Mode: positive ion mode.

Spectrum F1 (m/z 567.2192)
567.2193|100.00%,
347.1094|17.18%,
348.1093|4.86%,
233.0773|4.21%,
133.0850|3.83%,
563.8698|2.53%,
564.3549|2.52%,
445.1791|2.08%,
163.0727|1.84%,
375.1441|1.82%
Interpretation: Tentative composition C29H36NaO10+. This scan alone may not settle the call. Elutes at 7.3 min.
Peaks:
m/z 133.0850 C6H13O3+
m/z 163.0727 C8H12NaO2+
m/z 233.0773 C11H14NaO4+
m/z 347.1094 C16H20NaO7+
m/z 375.1441 C20H23O7+ loss of C9H13NaO3
m/z 567.2193 precursor

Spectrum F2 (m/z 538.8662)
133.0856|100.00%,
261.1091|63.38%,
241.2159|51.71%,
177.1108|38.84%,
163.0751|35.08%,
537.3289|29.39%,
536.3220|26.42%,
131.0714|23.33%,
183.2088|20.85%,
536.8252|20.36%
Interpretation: By mass alone: 133.0856 C6H13O3+. No formula scored well. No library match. Elutes at 7.3 min.

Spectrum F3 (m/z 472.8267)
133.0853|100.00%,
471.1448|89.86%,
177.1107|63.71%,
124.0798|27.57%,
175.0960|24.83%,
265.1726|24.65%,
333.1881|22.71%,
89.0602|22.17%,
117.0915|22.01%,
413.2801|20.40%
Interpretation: By mass alone: 117.0915 C6H13O2+, 89.0602 C4H9O2+. No formula scored well. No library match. Elutes at 7.3 min.

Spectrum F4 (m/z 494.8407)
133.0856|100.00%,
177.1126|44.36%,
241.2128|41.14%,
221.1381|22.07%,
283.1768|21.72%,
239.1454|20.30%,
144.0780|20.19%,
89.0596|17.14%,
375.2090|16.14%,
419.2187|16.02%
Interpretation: By mass alone: 133.0856 C6H13O3+, 89.0596 C4H9O2+. No formula scored well. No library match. Elutes at 7.3 min.

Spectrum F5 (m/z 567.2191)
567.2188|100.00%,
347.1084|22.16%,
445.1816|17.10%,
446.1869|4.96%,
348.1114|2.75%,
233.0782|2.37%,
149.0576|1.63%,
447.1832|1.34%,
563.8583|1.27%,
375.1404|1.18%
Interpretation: Likely formula C29H36O10 ([M+Na]+, ion C29H36NaO10+). Elutes at 7.3 min.
Peaks:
m/z 149.0576 C7H10NaO2+
m/z 233.0782 C11H14NaO4+
m/z 347.1084 C16H20NaO7+
m/z 375.1404 C18H24NaO7+ loss of C11H12O3
m/z 445.1816 C22H30NaO8+ loss of C7H6O2
m/z 567.2188 precursor

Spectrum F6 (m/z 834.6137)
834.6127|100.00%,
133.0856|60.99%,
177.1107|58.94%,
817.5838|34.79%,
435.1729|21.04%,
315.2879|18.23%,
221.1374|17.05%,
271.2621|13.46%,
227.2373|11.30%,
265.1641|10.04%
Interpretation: Tentative composition C41H88NO15+. Elutes at 7.4 min.
Structure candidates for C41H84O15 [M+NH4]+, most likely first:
0.33 CCCCCCCCCCCCCOCCOCCOCCOCCOCCOCCOCCOCCOCCOCCOCCOCCOCCOCCO
0.08 CC(C)CCCCCCCCCCOCCOCCOCCOCCOCCOCCOCCOCCOCCOCCOCCOCCOCCOCCO
0.59 none of these
Peaks:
m/z 133.0856 C6H13O3+
m/z 177.1107 C8H17O4+
m/z 221.1374 C10H21O5+
m/z 227.2373 C15H31O+
m/z 265.1641 C12H25O6+
m/z 271.2621 C17H35O2+
m/z 315.2879 C19H39O3+
m/z 817.5838 C41H85O15+ loss of NH3
m/z 834.6127 precursor

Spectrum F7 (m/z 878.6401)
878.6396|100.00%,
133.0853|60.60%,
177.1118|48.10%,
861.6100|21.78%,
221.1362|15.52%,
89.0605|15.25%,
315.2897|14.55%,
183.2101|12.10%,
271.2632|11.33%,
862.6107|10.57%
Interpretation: Likely formula C43H88O16 ([M+NH4]+, ion C43H92NO16+). Elutes at 7.4 min.
Structure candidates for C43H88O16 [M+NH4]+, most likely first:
0.42 CCCCCCCCCCCCCOCCOCCOCCOCCOCCOCCOCCOCCOCCOCCOCCOCCOCCOCCOCCO
0.07 CC(C)CCCCCCCCCCOCCOCCOCCOCCOCCOCCOCCOCCOCCOCCOCCOCCOCCOCCOCCO
0.51 none of these
Peaks:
m/z 133.0853 C6H13O3+
m/z 177.1118 C8H17O4+
m/z 183.2101 C13H27+
m/z 271.2632 C17H35O2+
m/z 315.2897 C19H39O3+
m/z 861.6100 C43H89O16+ loss of NH3
m/z 878.6396 precursor

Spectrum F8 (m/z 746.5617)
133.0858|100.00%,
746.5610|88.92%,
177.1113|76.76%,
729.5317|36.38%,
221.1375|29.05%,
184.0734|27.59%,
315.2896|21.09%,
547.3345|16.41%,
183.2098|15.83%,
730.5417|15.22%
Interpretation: Tentative composition C37H80NO13+. Elutes at 7.4 min.
Structure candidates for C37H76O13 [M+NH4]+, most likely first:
0.28 CCCCCCCCCCCCCOCCOCCOCCOCCOCCOCCOCCOCCOCCOCCOCCOCCO
0.04 CC(C)CCCCCCCCCCOCCOCCOCCOCCOCCOCCOCCOCCOCCOCCOCCOCCO
0.03 CCCCCCC(CCCCC)COCCOCCOCCOCCOCCOCCOCCOCCOCCOCCOCCOCCO
0.65 none of these
Peaks:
m/z 133.0858 C6H13O3+
m/z 177.1113 C8H17O4+
m/z 183.2098 C13H27+
m/z 184.0734 C9H12O4+•
m/z 221.1375 C10H21O5+
m/z 315.2896 C19H39O3+
m/z 729.5317 C37H77O13+ loss of NH3

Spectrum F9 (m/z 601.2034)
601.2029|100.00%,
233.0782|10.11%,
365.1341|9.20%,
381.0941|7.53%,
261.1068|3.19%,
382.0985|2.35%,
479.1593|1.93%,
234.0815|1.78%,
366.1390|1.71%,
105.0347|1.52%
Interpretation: Tentative composition C32H34NaO10+. Another ion of the same compound would help confirm this. Elutes at 7.4 min.
Peaks:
m/z 233.0782 C11H14NaO4+
m/z 365.1341 C20H22NaO5+
m/z 601.2029 precursor

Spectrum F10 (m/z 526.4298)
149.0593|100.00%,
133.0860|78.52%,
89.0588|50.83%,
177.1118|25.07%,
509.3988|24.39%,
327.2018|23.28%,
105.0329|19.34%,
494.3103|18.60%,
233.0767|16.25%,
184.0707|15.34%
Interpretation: Tentative composition C27H60NO8+. Elutes at 7.5 min.
Structure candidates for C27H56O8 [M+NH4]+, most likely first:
0.27 CCCCCCCCCCCCCOCCOCCOCCOCCOCCOCCOCCO
0.10 CC(C)CCCCCCCCCCOCCOCCOCCOCCOCCOCCOCCO
0.63 none of these
Peaks:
m/z 105.0329 C7H5O+
m/z 149.0593 C9H9O2+
m/z 327.2018 C14H31O8+ loss of C13H29N

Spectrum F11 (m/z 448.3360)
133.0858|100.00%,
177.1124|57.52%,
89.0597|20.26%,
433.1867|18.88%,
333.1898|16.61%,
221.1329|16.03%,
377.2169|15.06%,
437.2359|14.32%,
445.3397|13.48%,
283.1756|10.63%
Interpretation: By mass alone: 133.0858 C6H13O3+, 89.0597 C4H9O2+. No formula scored well. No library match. Elutes at 7.5 min.

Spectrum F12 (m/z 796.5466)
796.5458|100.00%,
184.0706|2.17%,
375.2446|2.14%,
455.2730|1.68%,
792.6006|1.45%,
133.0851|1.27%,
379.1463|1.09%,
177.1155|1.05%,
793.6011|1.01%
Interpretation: Tentative composition C44H79NO9P+. This scan alone may not settle the call. Elutes at 7.5 min.

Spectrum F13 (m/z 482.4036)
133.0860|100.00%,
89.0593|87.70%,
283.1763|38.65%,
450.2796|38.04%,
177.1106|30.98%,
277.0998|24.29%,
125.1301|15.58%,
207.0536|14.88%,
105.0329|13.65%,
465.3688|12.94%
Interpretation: Composition C25H56NO7+; not identified further. This scan alone may not settle the call. Elutes at 7.5 min.

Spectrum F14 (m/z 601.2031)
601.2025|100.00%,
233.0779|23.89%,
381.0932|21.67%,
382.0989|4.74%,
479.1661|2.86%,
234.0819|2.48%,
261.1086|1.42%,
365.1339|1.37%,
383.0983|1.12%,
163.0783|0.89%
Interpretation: Likely formula C32H34O10 ([M+Na]+, ion C32H34NaO10+). Another ion of the same compound would help confirm this. Elutes at 7.5 min.
Peaks:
m/z 233.0779 C11H14NaO4+
m/z 261.1086 C13H18NaO4+
m/z 365.1339 C20H22NaO5+
m/z 381.0932 C19H18NaO7+
m/z 479.1661 C25H28NaO8+ loss of C7H6O2
m/z 601.2025 precursor

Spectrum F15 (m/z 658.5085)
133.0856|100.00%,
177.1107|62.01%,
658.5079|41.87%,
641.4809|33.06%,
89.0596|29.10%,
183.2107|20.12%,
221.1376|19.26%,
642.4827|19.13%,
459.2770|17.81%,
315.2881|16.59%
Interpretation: [M+NH4]+ of C33H68O11; a weak lead is C13-Alcohol-10-ethoxylate, CCCCCCCCCCCCCOCCOCCOCCOCCOCCOCCOCCOCCOCCOCCO or something close to it. Likely class: Organooxygen compounds. Elutes at 7.5 min.
Structure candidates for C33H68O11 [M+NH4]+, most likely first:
0.40 C13-Alcohol-10-ethoxylate, CCCCCCCCCCCCCOCCOCCOCCOCCOCCOCCOCCOCCOCCOCCO
0.07 CC(C)CCCCCCCCCCOCCOCCOCCOCCOCCOCCOCCOCCOCCOCCO
0.53 none of these
Peaks:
m/z 89.0596 C4H9O2+
m/z 133.0856 C6H13O3+
m/z 177.1107 C8H17O4+
m/z 183.2107 C13H27+
m/z 221.1376 C10H21O5+
m/z 315.2881 C19H39O3+
m/z 459.2770 C20H43O11+ loss of C13H29N
m/z 641.4809 C33H69O11+ loss of NH3
m/z 658.5079 precursor

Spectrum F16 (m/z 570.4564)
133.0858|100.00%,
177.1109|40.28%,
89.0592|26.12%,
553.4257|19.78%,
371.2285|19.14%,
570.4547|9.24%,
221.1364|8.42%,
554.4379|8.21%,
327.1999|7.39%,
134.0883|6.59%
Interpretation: Likely formula C29H60O9 ([M+NH4]+, ion C29H64NO9+). Likely class: Organooxygen compounds. This scan alone may not settle the call. Elutes at 7.5 min.
Structure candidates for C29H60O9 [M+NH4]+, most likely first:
0.25 CCCCCCCCCCCCCOCCOCCOCCOCCOCCOCCOCCOCCO
0.09 CC(C)CCCCCCCCCCOCCOCCOCCOCCOCCOCCOCCOCCO
0.66 none of these
Peaks:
m/z 89.0592 C4H9O2+
m/z 133.0858 C6H13O3+
m/z 177.1109 C8H17O4+
m/z 327.1999 C14H31O8+
m/z 570.4547 precursor

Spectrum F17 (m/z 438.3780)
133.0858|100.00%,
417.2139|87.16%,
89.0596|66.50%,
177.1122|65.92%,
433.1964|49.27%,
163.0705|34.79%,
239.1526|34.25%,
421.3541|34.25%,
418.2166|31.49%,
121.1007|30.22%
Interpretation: Tentative composition C23H52NO6+. Much of the strong signal is not assigned to this ion. Elutes at 7.6 min.

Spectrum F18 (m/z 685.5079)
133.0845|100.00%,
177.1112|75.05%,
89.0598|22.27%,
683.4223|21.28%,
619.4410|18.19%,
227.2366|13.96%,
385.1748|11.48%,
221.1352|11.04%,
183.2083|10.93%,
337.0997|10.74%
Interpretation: Tentative composition C35H73O12+. Likely class: Organooxygen compounds. Elutes at 7.6 min.
Structure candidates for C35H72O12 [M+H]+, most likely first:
0.13 CCCCCCCCCCCCCOCCOCCOCCOCCOCCOCCOCCOCCOCCOCCOCCO
0.06 CC(C)CCCCCCCCCCOCCOCCOCCOCCOCCOCCOCCOCCOCCOCCOCCO
0.81 none of these
Peaks:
m/z 89.0598 C4H9O2+
m/z 133.0845 C6H13O3+
m/z 177.1112 C8H17O4+
m/z 227.2366 C15H31O+
m/z 619.4410 C33H63O10+ loss of C2H10O2

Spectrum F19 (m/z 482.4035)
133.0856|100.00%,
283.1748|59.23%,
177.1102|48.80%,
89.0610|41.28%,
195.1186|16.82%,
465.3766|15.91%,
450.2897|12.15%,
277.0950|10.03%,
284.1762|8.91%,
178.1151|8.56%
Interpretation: Likely formula C25H52O7 ([M+NH4]+, ion C25H56NO7+). Likely class: Organooxygen compounds. This scan alone may not settle the call. Elutes at 7.6 min.
Structure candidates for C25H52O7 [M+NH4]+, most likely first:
0.30 CCCCCCCCCCCCCOCCOCCOCCOCCOCCOCCO
0.11 CC(C)CCCCCCCCCCOCCOCCOCCOCCOCCOCCO
0.59 none of these
Peaks:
m/z 283.1748 C12H27O7+ loss of C13H29N
m/z 465.3766 C25H53O7+ loss of NH3

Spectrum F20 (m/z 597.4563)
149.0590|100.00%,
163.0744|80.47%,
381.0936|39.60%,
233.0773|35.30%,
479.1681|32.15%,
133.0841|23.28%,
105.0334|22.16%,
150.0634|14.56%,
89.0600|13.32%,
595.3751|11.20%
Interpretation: Tentative composition C31H65O10+. This scan alone may not settle the call. Elutes at 7.6 min.
Structure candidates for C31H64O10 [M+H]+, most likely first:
0.10 CCCCCCCCCCCCCOCCOCCOCCOCCOCCOCCOCCOCCOCCO
0.90 none of these
Peaks:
m/z 89.0600 C4H9O2+
m/z 105.0334 C7H5O+
m/z 149.0590 C9H9O2+
m/z 163.0744 C10H11O2+

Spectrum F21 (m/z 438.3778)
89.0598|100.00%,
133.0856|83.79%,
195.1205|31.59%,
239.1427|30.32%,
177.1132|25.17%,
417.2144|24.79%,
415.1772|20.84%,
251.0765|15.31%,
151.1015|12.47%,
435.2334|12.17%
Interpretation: Tentative composition C23H52NO6+. Elutes at 7.6 min.

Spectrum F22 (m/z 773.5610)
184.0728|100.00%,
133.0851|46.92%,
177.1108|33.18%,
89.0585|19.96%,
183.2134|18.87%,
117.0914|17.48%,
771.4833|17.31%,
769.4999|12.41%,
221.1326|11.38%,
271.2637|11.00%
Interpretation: By mass alone: 117.0914 C6H13O2+. No formula scored well. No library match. Elutes at 7.7 min.

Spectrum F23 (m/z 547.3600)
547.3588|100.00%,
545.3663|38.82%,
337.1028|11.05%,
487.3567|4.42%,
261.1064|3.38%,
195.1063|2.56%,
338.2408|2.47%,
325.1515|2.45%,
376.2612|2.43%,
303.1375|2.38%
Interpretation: Tentative composition C27H56KO8+. Another ion of the same compound would help confirm this. Elutes at 7.7 min.

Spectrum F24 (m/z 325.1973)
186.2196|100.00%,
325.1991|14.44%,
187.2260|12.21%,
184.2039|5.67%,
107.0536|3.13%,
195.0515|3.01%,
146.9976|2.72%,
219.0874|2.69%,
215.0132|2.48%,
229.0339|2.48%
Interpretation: Tentative composition C16H30NaO5+. Another ion of the same compound would help confirm this. Much of the strong signal is not assigned to this ion. Elutes at 7.7 min.

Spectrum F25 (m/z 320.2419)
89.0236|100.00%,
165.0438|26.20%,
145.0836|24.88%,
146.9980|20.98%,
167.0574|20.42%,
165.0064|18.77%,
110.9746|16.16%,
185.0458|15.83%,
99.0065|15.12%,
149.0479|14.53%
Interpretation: Tentative composition C16H34NO5+. This scan alone may not settle the call. Elutes at 7.8 min.

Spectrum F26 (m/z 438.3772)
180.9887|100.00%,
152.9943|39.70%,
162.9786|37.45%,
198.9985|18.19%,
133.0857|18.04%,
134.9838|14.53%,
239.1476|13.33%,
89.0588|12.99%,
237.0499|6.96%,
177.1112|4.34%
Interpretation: Likely formula C23H48O6 ([M+NH4]+, ion C23H52NO6+). Much of the strong signal is not assigned to this ion. Elutes at 7.8 min.

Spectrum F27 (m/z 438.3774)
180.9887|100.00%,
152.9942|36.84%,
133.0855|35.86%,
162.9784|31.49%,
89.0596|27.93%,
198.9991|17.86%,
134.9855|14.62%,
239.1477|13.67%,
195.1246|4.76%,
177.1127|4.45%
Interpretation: Likely formula C23H48O6 ([M+NH4]+, ion C23H52NO6+). Much of the strong signal is not assigned to this ion. Elutes at 7.8 min.

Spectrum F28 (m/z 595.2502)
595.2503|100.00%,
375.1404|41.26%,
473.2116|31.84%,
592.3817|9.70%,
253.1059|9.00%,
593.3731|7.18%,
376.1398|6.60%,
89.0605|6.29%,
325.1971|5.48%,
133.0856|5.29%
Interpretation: Tentative composition C31H40NaO10+. Elutes at 7.9 min.
Structure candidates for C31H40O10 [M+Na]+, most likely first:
0.10 COC1=C2C(C)C(O)CC(O)(C(OC(=O)c3ccccc3)C3C4(OC(C)=O)COC4CC(OC)C3(C)C1=O)C2(C)C
0.90 none of these
Peaks:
m/z 133.0856 C6H13O3+
m/z 253.1059 C13H17O5+
m/z 325.1971 C16H30NaO5+
m/z 375.1404 C18H24NaO7+
m/z 473.2116 C24H34NaO8+ loss of C7H6O2
m/z 595.2503 precursor

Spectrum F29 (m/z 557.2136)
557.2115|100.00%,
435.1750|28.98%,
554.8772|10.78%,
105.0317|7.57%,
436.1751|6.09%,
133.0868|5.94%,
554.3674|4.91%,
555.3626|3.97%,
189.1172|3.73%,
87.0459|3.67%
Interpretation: No formula scored well. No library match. Elutes at 7.9 min.

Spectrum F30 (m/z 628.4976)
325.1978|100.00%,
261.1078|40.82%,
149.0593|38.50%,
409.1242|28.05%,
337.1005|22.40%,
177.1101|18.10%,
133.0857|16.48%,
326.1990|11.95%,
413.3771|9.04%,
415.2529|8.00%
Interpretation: Tentative composition C32H70NO10+. The call may need more than this one scan. Elutes at 8.0 min.

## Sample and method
Acquired on: maXis
Study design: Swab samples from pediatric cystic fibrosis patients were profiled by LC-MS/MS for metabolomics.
Method: maXis LC-MS/MS
Run type: blank
Title: Pediatric CF samples
Repository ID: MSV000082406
